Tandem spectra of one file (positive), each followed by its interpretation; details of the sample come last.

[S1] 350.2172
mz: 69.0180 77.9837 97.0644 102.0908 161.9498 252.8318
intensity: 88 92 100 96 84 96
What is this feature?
Best ion formula, uncertain: C16H32NO7+. This ion alone may not settle the call. RT 1.4 min. Energy setting: 30.

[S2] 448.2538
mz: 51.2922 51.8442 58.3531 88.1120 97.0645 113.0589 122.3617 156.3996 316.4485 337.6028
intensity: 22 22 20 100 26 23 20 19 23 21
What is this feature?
Best ion formula, uncertain: C21H38NO9+. This ion alone may not settle the call. The spectrum may be mixed. RT 1.4 min. Energy setting: 30.
Annotated peaks: 113.0589 = C6H9O2+ | 97.0645 = C6H9O+ | 88.1120 = C5H14N+

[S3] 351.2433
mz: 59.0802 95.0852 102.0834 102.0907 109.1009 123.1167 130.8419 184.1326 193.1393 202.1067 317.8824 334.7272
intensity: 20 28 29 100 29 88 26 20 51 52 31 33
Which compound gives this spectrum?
By mass alone: 123.1167 C9H15+, 109.1009 C8H13+, 95.0852 C7H11+. Formula: undetermined. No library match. The spectrum may be mixed. RT 1.5 min. Energy setting: 30.

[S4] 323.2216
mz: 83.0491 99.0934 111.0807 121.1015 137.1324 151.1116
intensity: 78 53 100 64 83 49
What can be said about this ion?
Best ion formula, uncertain: C19H31O4+. The spectrum may be mixed. RT 1.5 min. Energy setting: 30.
Annotated peaks: 151.1116 = C10H15O+ | 137.1324 = C10H17+ | 121.1015 = C9H13+ | 111.0807 = C7H11O+ | 83.0491 = C5H7O+
Ranked candidates for C19H30O4 [M+H]+: 10% CC1(C)CC(OC(=O)C2CCC3(C)OC3C2(C)C)C2(C)OC2C1 | 6% CC1C2OC2(C)CCC1(C)C(=O)OC1CC(C)(C)CC2OC12C | 84% something else

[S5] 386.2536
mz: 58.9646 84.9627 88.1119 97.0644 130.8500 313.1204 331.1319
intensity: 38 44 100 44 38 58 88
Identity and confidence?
Best ion formula, uncertain: C20H36NO6+. Much of the strong signal is not assigned to this ion. The spectrum may be mixed. RT 1.5 min. Energy setting: 30.

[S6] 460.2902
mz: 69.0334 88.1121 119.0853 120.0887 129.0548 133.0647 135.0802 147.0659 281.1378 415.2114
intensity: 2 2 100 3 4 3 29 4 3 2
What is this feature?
Best ion formula, uncertain: C23H42NO8+. The call may need more than this one scan. The spectrum may be mixed. RT 1.5 min. Energy setting: 30.
Annotated peaks: 135.0802 = C9H11O+ | 119.0853 = C9H11+

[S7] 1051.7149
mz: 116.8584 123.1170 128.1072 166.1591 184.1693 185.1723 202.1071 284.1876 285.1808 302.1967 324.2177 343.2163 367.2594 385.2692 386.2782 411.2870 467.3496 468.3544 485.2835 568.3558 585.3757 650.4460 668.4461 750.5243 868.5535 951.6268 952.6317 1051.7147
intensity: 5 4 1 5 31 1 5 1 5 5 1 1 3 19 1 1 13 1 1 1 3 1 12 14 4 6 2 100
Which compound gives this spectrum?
By mass alone: 166.1591 C11H20N+, 123.1170 C9H15+. Formula: undetermined. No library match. RT 1.5 min. Energy setting: 30.

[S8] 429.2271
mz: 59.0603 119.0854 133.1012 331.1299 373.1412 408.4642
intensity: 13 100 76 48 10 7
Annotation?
Best ion formula, uncertain: C25H33O6+. This scan alone may not settle the call. RT 1.5 min. Energy setting: 30.
Annotated peaks: 133.1012 = C10H13+ | 119.0854 = C9H11+

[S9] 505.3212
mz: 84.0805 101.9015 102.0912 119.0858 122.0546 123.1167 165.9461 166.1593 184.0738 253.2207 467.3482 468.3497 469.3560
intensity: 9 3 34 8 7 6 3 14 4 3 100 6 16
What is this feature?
By mass alone: 123.1167 C9H15+, 119.0858 C9H11+, 102.0912 C5H12NO+, 84.0805 C5H10N+. Formula: undetermined. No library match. RT 1.5 min. Energy setting: 30.

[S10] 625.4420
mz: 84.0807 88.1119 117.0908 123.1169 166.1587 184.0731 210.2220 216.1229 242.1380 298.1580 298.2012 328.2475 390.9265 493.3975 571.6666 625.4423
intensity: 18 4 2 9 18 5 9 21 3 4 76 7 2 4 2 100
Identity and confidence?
Tentative formulas, best first: C34H61N2O8+ (87% of fragment height). If C34H61N2O8+: fragment formulas: 328.2475 C18H34NO4+, 298.2012 C16H28NO4+, 298.1580 C22H20N+, 216.1229 C10H18NO4+, 210.2220 C14H28N+, 166.1587 C11H20N+, 123.1169 C9H15+, 88.1119 C5H14N+, 84.0807 C5H10N+. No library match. RT 1.5 min. Energy setting: 30.

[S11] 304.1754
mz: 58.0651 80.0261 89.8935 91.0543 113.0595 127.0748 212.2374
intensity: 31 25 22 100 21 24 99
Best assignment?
Best ion formula, uncertain: C14H26NO6+. The spectrum may be mixed. RT 1.5 min. Energy setting: 30.
Annotated peaks: 127.0748 = C7H11O2+ | 113.0595 = C6H9O2+ | 91.0543 = C7H7+ | 80.0261 = C5H4O+•

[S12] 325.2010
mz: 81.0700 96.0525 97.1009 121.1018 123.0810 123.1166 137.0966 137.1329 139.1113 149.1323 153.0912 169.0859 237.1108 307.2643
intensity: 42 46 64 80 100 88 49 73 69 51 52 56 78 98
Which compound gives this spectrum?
Ion C18H29O5+, likely [M+H]+ of C18H28O5; structure open. This scan alone may not settle the call. The spectrum may be mixed. RT 1.5 min. Energy setting: 30.
Annotated peaks: 237.1108 = C13H17O4+ loss of C5H12O | 169.0859 = C9H13O3+ | 153.0912 = C9H13O2+ | 149.1323 = C11H17+ | 139.1113 = C9H15O+ | 137.1329 = C10H17+ | 137.0966 = C9H13O+ | 123.1166 = C9H15+ | 123.0810 = C8H11O+ | 121.1018 = C9H13+ | 97.1009 = C7H13+ | 81.0700 = C6H9+
Ranked candidates for C18H28O5 [M+H]+: 21% Hymeglusin, CC(=CC(=O)O)C=C(C)CC(C)CCCCC1OC(=O)C1CO | 5% CC(C)=CCCC(C)=CCCC(C)=CCOC(C(=O)O)C(=O)O | 3% CC1CCC(O)(C(C)C)C2C=C(COC(=O)CC(=O)O)CCC12 | 71% something else

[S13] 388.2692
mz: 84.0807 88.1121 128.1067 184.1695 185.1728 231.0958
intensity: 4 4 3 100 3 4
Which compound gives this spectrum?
Best ion formula, uncertain: C20H38NO6+. This scan alone may not settle the call. The spectrum may be mixed. RT 1.5 min. Energy setting: 30.
Annotated peaks: 184.1695 = C11H22NO+ | 88.1121 = C5H14N+

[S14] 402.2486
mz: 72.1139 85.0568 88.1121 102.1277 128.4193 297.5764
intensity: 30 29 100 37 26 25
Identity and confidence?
Best ion formula, uncertain: C20H36NO7+. This ion alone may not settle the call. The spectrum may be mixed. RT 1.5 min. Energy setting: 30.
Annotated peaks: 102.1277 = C6H16N+ | 88.1121 = C5H14N+

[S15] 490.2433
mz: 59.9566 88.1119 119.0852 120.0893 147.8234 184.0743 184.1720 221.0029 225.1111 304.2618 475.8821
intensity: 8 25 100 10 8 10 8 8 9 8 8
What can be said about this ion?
By mass alone: 119.0852 C9H11+, 88.1119 C5H14N+. Formula: undetermined. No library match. The spectrum may be mixed. RT 1.5 min. Energy setting: 30.

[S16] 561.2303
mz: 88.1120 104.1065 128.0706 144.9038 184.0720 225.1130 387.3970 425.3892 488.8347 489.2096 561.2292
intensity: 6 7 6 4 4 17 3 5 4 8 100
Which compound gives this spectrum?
Best ion formula, uncertain: C27H38NaO11+. This ion alone may not settle the call. RT 1.5 min. Energy setting: 30.

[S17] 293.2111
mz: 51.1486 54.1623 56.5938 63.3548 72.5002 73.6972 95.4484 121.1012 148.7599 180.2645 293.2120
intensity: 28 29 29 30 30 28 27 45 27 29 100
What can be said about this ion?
Composition C18H29O3+; not identified further. This scan alone may not settle the call. Much of the strong signal is not assigned to this ion. The spectrum may be mixed. RT 1.5 min. Energy setting: 30.

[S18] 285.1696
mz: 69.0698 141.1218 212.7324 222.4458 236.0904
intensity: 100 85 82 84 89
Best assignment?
Best ion formula, uncertain: C15H25O5+. Much of the strong signal is not assigned to this ion. The spectrum may be mixed. RT 1.5 min. Energy setting: 30.

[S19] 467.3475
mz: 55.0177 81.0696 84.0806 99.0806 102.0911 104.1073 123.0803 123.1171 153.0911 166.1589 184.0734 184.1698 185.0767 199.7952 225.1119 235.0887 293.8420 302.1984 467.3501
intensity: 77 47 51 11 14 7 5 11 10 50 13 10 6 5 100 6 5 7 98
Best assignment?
Tentative formulas, best first: C26H47N2O5+ (76% of fragment height). If C26H47N2O5+: peaks explained: 225.1119 C12H17O4+, 184.1698 C11H22NO+, 166.1589 C11H20N+, 153.0911 C9H13O2+, 123.1171 C9H15+, 123.0803 C8H11O+, 104.1073 C5H14NO+, 102.0911 C5H12NO+, 99.0806 C6H11O+, 84.0806 C5H10N+, 81.0696 C6H9+, 55.0177 C3H3O+. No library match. The spectrum may be mixed. RT 1.5 min. Energy setting: 30.

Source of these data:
Source: Caenorhabditis elegans
Acquired on: Thermo Orbitrap ID-X Tribrid
Study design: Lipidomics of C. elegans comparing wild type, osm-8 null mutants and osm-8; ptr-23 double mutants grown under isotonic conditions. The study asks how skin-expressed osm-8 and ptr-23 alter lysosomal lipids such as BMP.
Run details: material: whole worms (day 1 adults); medium: NGM plates with OP50, 51 mM NaCl; method: positive mode lipidomics, C18; time: day 1 adult; genotype: osm-8(dr170) ptr-23(dr180) double mutant
Study: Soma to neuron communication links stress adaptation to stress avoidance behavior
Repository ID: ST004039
